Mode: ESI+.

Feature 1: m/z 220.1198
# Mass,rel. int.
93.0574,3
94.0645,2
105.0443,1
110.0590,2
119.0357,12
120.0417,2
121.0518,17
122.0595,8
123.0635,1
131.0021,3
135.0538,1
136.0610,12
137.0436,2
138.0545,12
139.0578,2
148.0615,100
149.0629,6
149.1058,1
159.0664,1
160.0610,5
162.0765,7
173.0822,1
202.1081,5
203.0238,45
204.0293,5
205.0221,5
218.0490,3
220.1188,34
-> Tentatively Zeatin, CC(=CCNc1nc[nH]c2ncnc1-2)CO or a related isomer (C10H13N5O, [M+H]+). This scan alone may not settle the call. RT = 0.4 min.
Structure candidates for C10H13N5O [M+H]+, most likely first: 3-ethyl-1-(7H-purin-6-yl)azetidin-3-ol, CCC1(O)CN(c2ncnc3nc[nH]c23)C1 (11%); Zeatin, CC(=CCNc1nc[nH]c2ncnc1-2)CO (11%); CC1(C)OC1CNc1ncnc2nc[nH]c12 (in silico) (3%); other (75%)
Fragment ions: m/z 119.0357 C5H3N4+; m/z 121.0518 C5H5N4+ loss of C5H9NO; m/z 122.0595 C7H8NO+ loss of C3H6N4; m/z 138.0545 C5H6N4O+•; m/z 148.0615 C6H6N5+ loss of C4H8O; m/z 160.0610 C7H6N5+ loss of C3H8O; m/z 202.1081 C10H12N5+ loss of H2O; m/z 220.1188 C10H14N5O+ (precursor)

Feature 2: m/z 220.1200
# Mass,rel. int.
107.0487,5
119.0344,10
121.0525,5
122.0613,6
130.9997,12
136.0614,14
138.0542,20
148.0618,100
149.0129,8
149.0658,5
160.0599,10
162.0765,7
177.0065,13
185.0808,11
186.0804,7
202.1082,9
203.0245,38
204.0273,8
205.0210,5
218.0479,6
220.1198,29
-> Tentatively Zeatin, CC(=CCNc1nc[nH]c2ncnc1-2)CO or a related isomer (C10H13N5O, [M+H]+). This scan alone may not settle the call. RT = 0.4 min.
Structure candidates for C10H13N5O [M+H]+, most likely first: 3-ethyl-1-(7H-purin-6-yl)azetidin-3-ol, CCC1(O)CN(c2ncnc3nc[nH]c23)C1 (11%); Zeatin, CC(=CCNc1nc[nH]c2ncnc1-2)CO (11%); CC1(C)OC1CNc1ncnc2nc[nH]c12 (in silico) (3%); other (75%)
Fragment ions: m/z 107.0487 C7H7O+; m/z 119.0344 C5H3N4+; m/z 136.0614 C5H6N5+ loss of C5H8O; m/z 138.0542 C5H6N4O+•; m/z 148.0618 C6H6N5+ loss of C4H8O; m/z 202.1082 C10H12N5+ loss of H2O; m/z 220.1198 C10H14N5O+ (precursor)

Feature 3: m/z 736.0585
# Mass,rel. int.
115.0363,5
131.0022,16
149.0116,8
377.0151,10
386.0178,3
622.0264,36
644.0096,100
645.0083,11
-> Tentative formulas, best first: C20H28NNaO25P+ (score 0.12, explains 100%). RT = 1.9 min

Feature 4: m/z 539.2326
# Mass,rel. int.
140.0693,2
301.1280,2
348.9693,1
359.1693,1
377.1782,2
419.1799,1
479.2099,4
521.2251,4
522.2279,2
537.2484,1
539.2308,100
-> Mass differences fit C2H4O2 to 479.2099, C6H10O5 to 377.1782, C6H12O6 to 359.1693. Tentative formulas, best first: C28H35N4O5S+ (score 0.12, explains 75%). RT = 2.3 min

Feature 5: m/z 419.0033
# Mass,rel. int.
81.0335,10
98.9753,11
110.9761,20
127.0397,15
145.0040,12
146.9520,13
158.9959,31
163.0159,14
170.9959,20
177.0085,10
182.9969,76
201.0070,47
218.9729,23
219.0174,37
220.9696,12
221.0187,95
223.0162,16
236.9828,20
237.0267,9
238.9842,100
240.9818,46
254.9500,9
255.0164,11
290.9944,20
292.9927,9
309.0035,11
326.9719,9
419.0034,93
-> [M+Na]+ of C12H19Cl3O8; probably Sucralose, OCC1OC(OC2(CCl)OC(CCl)C(O)C2O)C(O)C(O)C1Cl or a near isomer. RT = 2.4 min.
Structure candidates for C12H19Cl3O8 [M+Na]+, most likely first: Sucralose, OCC1OC(OC2(CCl)OC(CCl)C(O)C2O)C(O)C(O)C1Cl (31%); OC1C(CCl)OC(OC2(CCl)OC(CCl)C(O)C2O)C(O)C1O (18%); OCC1OC(CCl)(OC2OC(CCl)C(Cl)C(O)C2O)C(O)C1O (12%); OCC1(OC2OC(CCl)C(Cl)C(O)C2O)OC(CCl)C(O)C1O (11%); CC1(OC2OC(CO)C(Cl)C(O)C2O)OC(C(Cl)Cl)C(O)C1O (8%); other (20%)
Fragment ions: m/z 81.0335 C5H5O+; m/z 110.9761 C3H5Cl2+; m/z 127.0397 C6H7O3+; m/z 221.0187 C6H11ClNaO5+; m/z 223.0162 C11H8ClO3+; m/z 238.9842 C6H10Cl2NaO4+; m/z 240.9818 C11H7Cl2O2+; m/z 255.0164 C7H14Cl2NaO4+; m/z 290.9944 C9H14Cl3O4+; m/z 419.0034 C12H19Cl3NaO8+ (precursor)

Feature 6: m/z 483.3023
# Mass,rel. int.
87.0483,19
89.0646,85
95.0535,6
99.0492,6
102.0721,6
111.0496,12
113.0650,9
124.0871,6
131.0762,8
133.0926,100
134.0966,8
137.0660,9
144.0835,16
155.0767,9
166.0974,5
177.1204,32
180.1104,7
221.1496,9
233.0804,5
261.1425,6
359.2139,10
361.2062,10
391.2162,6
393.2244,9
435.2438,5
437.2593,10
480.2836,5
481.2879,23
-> Mass differences fit C2H6O to 437.2593. Low-mass fragments fit 166.0974 C8H12N3O+, 124.0871 C6H10N3+. RT = 2.8 min

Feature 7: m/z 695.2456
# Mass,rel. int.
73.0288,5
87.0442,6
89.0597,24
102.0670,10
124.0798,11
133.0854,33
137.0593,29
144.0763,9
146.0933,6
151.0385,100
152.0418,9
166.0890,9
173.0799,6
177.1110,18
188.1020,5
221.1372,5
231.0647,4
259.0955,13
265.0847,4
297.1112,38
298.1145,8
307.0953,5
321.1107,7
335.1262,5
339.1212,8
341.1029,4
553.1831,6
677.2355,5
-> Tentative composition C40H39O11+. This scan alone may not settle the call. RT = 3.5 min.
Fragment ions: m/z 73.0288 C3H5O2+; m/z 87.0442 C4H7O2+; m/z 137.0593 C8H9O2+; m/z 151.0385 C8H7O3+; m/z 231.0647 C13H11O4+; m/z 259.0955 C15H15O4+; m/z 297.1112 C18H17O4+; m/z 341.1029 C19H17O6+; m/z 677.2355 C40H37O10+ loss of H2O

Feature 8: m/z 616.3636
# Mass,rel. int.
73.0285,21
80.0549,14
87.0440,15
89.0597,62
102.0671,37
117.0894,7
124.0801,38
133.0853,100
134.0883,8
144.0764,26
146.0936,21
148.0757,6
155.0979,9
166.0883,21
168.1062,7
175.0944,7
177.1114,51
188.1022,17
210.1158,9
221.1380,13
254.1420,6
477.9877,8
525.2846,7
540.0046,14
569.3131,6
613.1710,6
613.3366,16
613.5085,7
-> Low-mass fragments fit 144.0764 C5H10N3O2+, 89.0597 C4H9O2+, 87.0440 C4H7O2+, 73.0285 C3H5O2+. Possible markers: 89.0597 (polyethylene glycol unit). RT = 3.5 min

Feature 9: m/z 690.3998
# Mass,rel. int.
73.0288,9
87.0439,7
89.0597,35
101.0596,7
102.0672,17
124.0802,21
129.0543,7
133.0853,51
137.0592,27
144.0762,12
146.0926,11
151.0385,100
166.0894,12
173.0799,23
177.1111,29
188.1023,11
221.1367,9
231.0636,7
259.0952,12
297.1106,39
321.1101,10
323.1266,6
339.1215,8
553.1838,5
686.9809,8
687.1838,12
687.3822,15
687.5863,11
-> Low-mass fragments fit 146.0926 C5H12N3O2+, 144.0762 C5H10N3O2+, 89.0597 C4H9O2+, 87.0439 C4H7O2+, 73.0288 C3H5O2+. Possible markers: 89.0597 (polyethylene glycol unit). RT = 3.5 min

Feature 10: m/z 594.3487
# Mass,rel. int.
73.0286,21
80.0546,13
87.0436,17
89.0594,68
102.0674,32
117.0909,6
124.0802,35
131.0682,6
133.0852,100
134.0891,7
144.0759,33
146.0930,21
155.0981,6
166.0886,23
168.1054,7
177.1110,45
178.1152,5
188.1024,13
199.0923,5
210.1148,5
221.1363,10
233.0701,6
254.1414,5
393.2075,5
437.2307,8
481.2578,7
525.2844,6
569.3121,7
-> Low-mass fragments fit 89.0594 C4H9O2+, 87.0436 C4H7O2+, 73.0286 C3H5O2+. Possible markers: 89.0594 (polyethylene glycol unit). RT = 3.6 min

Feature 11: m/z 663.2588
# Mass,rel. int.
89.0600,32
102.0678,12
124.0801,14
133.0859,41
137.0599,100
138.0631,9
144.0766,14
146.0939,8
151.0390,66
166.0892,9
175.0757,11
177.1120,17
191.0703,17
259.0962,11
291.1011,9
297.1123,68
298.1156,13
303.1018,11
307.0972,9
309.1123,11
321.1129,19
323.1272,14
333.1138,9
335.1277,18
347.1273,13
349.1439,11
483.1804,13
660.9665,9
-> Tentative composition C40H39O9+. This ion alone may not settle the call. RT = 3.6 min.
Fragment ions: m/z 137.0599 C8H9O2+; m/z 151.0390 C8H7O3+; m/z 175.0757 C11H11O2+; m/z 191.0703 C11H11O3+; m/z 259.0962 C15H15O4+; m/z 291.1011 C19H15O3+; m/z 297.1123 C18H17O4+; m/z 303.1018 C20H15O3+; m/z 307.0972 C19H15O4+; m/z 309.1123 C19H17O4+; m/z 321.1129 C20H17O4+; m/z 323.1272 C20H19O4+; m/z 333.1138 C21H17O4+; m/z 335.1277 C21H19O4+; m/z 347.1273 C22H19O4+; m/z 349.1439 C22H21O4+; m/z 483.1804 C30H27O6+

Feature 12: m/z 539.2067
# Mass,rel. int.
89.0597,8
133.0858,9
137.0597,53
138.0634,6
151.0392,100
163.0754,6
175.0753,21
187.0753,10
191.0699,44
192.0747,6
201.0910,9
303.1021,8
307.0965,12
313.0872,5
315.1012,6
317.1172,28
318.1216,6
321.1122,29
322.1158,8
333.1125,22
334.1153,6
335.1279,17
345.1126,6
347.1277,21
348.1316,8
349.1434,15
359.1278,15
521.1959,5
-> Low-mass fragments fit 89.0597 C4H9O2+. Tentative formulas, best first: C25H35N2O9S+ (score 0.15, explains 100%). RT = 3.7 min

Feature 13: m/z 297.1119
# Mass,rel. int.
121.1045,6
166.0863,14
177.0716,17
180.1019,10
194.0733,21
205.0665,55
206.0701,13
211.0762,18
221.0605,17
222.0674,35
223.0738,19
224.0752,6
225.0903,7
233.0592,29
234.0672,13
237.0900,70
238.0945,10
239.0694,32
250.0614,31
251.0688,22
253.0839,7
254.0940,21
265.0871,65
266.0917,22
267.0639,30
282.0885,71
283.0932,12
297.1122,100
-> Likely formula C18H16O4 ([M+H]+, ion C18H17O4+). RT = 3.7 min.
Structure candidates for C18H16O4 [M+H]+, most likely first: 5-(4-hydroxy-3-methoxyphenyl)-3-methoxynaphthalen-2-ol, COc1cc(-c2cccc3cc(O)c(OC)cc23)ccc1O (37%); Dehydroxymethylailanthoidol, C=Cc1cc(OC)c2oc(-c3ccc(O)c(OC)c3)cc2c1 (11%); 8-(4-hydroxy-3-methoxyphenyl)-3-methoxynaphthalen-2-ol, COc1cc(-c2cccc3cc(OC)c(O)cc23)ccc1O (9%); COc1ccc(C=Cc2cc(OC)c3ccoc3c2)cc1O (5%); COc1ccc(C=Cc2cc(OC)c3occc3c2)cc1O (5%); other (33%)
Fragment ions: m/z 194.0733 C14H10O+•; m/z 211.0762 C14H11O2+ loss of C4H6O2; m/z 221.0605 C15H9O2+ loss of C3H8O2; m/z 222.0674 C15H10O2+•; m/z 225.0903 C15H13O2+ loss of C3H4O2; m/z 233.0592 C16H9O2+ loss of C2H8O2; m/z 234.0672 C16H10O2+•; m/z 239.0694 C15H11O3+ loss of C3H6O; m/z 254.0940 C16H14O3+•; m/z 265.0871 C17H13O3+ loss of CH4O; m/z 282.0885 C17H14O4+•; m/z 297.1122 C18H17O4+ (precursor)

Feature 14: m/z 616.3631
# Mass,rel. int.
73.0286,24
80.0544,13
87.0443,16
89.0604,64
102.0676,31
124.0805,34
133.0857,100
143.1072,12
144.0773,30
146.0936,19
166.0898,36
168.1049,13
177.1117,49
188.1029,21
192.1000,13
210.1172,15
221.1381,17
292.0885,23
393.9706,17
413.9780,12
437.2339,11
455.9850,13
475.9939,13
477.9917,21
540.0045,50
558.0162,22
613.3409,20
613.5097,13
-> Low-mass fragments fit 143.1072 C8H15O2+, 89.0604 C4H9O2+, 87.0443 C4H7O2+, 73.0286 C3H5O2+. Possible markers: 89.0604 (polyethylene glycol unit). RT = 3.9 min

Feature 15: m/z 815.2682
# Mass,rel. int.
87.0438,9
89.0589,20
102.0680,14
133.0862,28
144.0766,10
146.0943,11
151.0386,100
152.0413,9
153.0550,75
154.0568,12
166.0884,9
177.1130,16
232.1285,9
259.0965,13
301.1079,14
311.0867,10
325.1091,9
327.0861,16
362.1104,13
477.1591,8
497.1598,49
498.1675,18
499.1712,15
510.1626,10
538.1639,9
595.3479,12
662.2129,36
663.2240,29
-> Low-mass fragments fit 153.0550 C8H9O3+, 144.0766 C5H10N3O2+, 133.0862 C6H13O3+, 87.0438 C4H7O2+. Possible markers: 133.0862 (polyethylene glycol unit). RT = 4.0 min
